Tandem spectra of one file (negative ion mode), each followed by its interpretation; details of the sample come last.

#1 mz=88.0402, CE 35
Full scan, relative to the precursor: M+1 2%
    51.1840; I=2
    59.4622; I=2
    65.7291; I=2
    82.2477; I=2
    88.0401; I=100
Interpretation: Ion formula probably C3H6NO2-. Possibly formed in the source. Eluted at 360 s.

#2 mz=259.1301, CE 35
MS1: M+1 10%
    63.0130; I=13
    78.9585; I=30
    96.9689; I=68
    102.0555; I=60 "C4H8NO2-"
    128.0349; I=100 "C5H6NO3-"
    129.1026; I=39 "C6H13N2O-"
    130.0870; I=96 "C6H12NO2-"
    138.1443; I=15
    162.8827; I=16
    171.1500; I=39 "C9H19N2O- (loss of C2O4)"
    184.0026; I=23
    215.1396; I=68 "C10H19N2O3- (loss of CO2)"
    241.1192; I=20 "C11H17N2O4- (loss of H2O)"
    245.8899; I=16
    259.1301; I=38 "C11H19N2O5- precursor"
Interpretation: [M-H]- of C11H20N2O5; a weak lead is Leu-Glu, CC(C)CC(N)C(=O)NC(CCC(=O)O)C(=O)O or something close to it. Likely class: Carboxylic acids and derivatives. Estimated probability 0.58. Eluted at 361 s.

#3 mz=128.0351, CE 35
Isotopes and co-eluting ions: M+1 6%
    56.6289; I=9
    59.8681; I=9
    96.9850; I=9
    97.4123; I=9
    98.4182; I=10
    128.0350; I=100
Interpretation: Ion formula C5H6NO3-; adduct and structure open. Another ion of the same compound would help confirm this. Eluted at 362 s.

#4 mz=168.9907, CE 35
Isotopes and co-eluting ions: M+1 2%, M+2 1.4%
    78.9587; I=100 "O3P- (loss of C3H6O3)"
    96.9693; I=64 "H2O4P- (loss of C3H4O2)"
Interpretation: [M-H]- of C3H7O6P; best candidate, uncertain: Glyceraldehyde 3-phosphate, O=CC(O)COP(=O)(O)O. Estimated probability 0.61. Eluted at 364 s.
Ranked candidates for C3H7O6P [M-H]-: Glyceraldehyde 3-phosphate, O=CC(O)COP(=O)(O)O, p=61% | not listed, p=39%

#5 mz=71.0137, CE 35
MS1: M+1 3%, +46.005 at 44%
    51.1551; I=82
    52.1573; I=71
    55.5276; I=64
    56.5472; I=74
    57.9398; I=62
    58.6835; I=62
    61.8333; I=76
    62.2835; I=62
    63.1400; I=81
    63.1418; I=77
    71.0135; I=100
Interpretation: Ion formula C3H3O2-; adduct and structure open. Possibly formed in the source. Much of the strong signal is not assigned to this ion. Eluted at 365 s.

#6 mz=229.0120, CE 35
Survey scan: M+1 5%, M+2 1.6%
    71.0135; I=2
    78.9587; I=100 "O3P-"
    96.9693; I=74 "H2O4P-"
    138.9798; I=10 "C2H4O5P- (loss of C3H6O3)"
    211.0009; I=3
Interpretation: [M-H]- of C5H11O8P; best candidate, uncertain: Ribose-5-phosphate, O=CC(O)C(O)C(O)COP(=O)(O)O. Estimated probability 0.59. Eluted at 365 s.
Ranked candidates for C5H11O8P [M-H]-: Ribose-5-phosphate, O=CC(O)C(O)C(O)COP(=O)(O)O, p=59% | Ribose 5-phosphate, O=P(O)(O)OCC1OC(O)C(O)C1O, p=8% | not listed, p=33%

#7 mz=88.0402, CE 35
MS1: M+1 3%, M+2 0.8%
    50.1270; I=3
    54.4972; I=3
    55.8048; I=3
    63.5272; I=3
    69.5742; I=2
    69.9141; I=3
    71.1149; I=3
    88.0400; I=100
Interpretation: Ion formula probably C3H6NO2-. Possibly formed in the source. Eluted at 365 s.

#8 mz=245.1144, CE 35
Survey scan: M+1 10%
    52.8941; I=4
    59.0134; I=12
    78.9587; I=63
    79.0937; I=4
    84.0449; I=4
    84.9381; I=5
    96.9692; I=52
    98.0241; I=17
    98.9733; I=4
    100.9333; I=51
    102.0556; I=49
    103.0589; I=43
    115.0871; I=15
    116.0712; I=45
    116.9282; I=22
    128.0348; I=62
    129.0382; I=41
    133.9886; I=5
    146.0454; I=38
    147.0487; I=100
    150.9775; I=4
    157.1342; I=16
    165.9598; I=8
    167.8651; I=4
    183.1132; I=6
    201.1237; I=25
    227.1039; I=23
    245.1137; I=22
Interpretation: Ion formula C10H17N2O5-; adduct and structure open. This scan alone may not settle the call. Much of the strong signal is not assigned to this ion. Eluted at 366 s.

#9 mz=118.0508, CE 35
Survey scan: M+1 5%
    52.0753; I=3
    59.0135; I=36 "C2H3O2- (loss of C2H5NO)"
    72.0086; I=4
    74.0244; I=100 "C2H4NO2- (loss of C2H4O)"
    118.0504; I=9 "C4H8NO3- precursor"
Interpretation: [M-H]- of C4H9NO3; best candidate, uncertain: threonine, CC(O)C(N)C(=O)O. Estimated probability 0.70. Eluted at 366 s.
Ranked candidates for C4H9NO3 [M-H]-: threonine, CC(O)C(N)C(=O)O, p=70% | not listed, p=30%

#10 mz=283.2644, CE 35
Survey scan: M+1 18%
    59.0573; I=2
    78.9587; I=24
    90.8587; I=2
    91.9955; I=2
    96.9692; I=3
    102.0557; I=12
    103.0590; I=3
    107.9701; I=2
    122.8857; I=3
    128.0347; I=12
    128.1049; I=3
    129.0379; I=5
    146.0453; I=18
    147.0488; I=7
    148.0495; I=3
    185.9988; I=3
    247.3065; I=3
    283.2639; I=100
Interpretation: Ion formula probably C18H35O2-. Eluted at 366 s.

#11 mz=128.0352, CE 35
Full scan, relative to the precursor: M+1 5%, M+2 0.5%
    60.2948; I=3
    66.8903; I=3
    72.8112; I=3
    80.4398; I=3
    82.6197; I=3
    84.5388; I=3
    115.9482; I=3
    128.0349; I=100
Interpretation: Ion formula probably C5H6NO3-. This scan alone may not settle the call. Eluted at 367 s.

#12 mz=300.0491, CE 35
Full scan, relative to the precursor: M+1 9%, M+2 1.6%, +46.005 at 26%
    78.9587; I=100 "O3P-"
    96.9693; I=8 "H2O4P-"
    300.0486; I=11 "C8H15NO9P- precursor"
Interpretation: [M-H]- of C8H16NO9P; best candidate, uncertain: N-Acetyl-D-Glucosamine 6-Phosphate, CC(=O)NC1C(O)OC(COP(=O)(O)O)C(O)C1O. Estimated probability 0.59. Eluted at 367 s.
Ranked candidates for C8H16NO9P [M-H]-: N-Acetyl-D-Glucosamine 6-Phosphate, CC(=O)NC1C(O)OC(COP(=O)(O)O)C(O)C1O, p=59% | CC(=O)NC(C=O)C(O)C(O)C(O)COP(=O)(O)O, p=7% | not listed, p=34%

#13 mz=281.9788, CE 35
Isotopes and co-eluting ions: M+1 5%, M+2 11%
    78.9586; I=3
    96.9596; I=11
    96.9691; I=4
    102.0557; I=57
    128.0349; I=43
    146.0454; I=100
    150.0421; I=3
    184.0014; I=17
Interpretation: Losses from the precursor: H3PO4 to 184.0014. No formula scored well. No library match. Eluted at 368 s.

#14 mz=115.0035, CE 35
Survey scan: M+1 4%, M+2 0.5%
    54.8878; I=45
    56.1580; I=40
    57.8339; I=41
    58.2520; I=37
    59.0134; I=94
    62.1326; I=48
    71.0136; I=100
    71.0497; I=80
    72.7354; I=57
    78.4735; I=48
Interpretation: Ion formula C4H3O4-; adduct and structure open. Possibly formed in the source. Much of the strong signal is not assigned to this ion. Eluted at 369 s.

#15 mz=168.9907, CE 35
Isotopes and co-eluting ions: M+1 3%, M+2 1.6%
    78.9587; I=100 "O3P- (loss of C3H6O3)"
    96.9693; I=66 "H2O4P- (loss of C3H4O2)"
Interpretation: Ion C3H6O6P-, likely [M-H]- of C3H7O6P; structure open. Estimated probability 1.00. Eluted at 369 s.
Ranked candidates for C3H7O6P [M-H]-: Glyceraldehyde 3-phosphate, O=CC(O)COP(=O)(O)O, p=31% | not listed, p=69%

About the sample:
Organism: Vibrio cholerae
Instrument: Thermo Fusion Orbitrap
Strain: N16961 background
Method: hilic neg
Material: bacterial cells
Sample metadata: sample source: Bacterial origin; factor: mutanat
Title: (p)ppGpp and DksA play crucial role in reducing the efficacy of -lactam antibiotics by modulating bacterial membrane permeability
